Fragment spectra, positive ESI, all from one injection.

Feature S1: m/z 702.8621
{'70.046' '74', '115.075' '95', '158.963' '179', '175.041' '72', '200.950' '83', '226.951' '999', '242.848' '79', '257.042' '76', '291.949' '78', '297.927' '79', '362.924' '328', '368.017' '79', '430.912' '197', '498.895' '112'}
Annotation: Likely salt cluster ion: C7H14O21P2Na9+. This scan alone may not settle the call. RT 791 s.

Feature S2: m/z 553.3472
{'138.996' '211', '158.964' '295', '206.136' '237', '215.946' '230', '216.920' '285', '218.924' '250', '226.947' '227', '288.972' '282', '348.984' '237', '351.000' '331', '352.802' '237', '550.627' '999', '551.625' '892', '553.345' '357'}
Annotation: Unknown. RT 744 s.

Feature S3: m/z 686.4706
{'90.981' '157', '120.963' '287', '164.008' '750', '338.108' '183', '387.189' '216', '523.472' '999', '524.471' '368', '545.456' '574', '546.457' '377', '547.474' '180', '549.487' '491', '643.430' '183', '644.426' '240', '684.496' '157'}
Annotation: Mass differences fit C3H6 to 644.426. RT 795 s.

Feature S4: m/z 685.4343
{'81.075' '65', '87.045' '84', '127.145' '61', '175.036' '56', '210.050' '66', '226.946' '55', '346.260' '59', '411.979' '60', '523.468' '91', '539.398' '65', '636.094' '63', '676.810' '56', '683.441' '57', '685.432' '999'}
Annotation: Ion formula probably C42H63NaO4P+. This ion alone may not settle the call. RT 772 s.

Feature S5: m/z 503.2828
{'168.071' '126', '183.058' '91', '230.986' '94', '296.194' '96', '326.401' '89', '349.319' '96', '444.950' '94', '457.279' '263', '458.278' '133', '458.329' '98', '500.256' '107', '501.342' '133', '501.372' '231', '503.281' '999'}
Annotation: Mass differences fit CH2O2 to 457.279. RT 768 s.

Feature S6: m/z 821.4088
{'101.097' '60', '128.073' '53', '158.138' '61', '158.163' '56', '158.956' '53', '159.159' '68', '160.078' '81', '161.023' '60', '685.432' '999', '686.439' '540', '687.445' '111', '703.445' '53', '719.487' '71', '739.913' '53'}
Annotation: Low-mass fragments fit 159.159 C7H19N4+, 101.097 C6H13O+. RT 780 s.

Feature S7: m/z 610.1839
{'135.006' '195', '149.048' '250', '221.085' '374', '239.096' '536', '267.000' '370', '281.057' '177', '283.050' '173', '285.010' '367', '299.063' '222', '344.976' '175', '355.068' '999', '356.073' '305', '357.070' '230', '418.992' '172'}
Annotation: Reads as siloxane background ion. This scan alone may not settle the call. RT 756 s.

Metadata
Study organism: Homo sapiens
Mass spectrometer: maXis
Preparation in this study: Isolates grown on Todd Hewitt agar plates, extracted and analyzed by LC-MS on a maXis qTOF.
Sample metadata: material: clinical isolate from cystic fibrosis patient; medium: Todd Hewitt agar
Title: CF Strains Todd Hewitt Agar
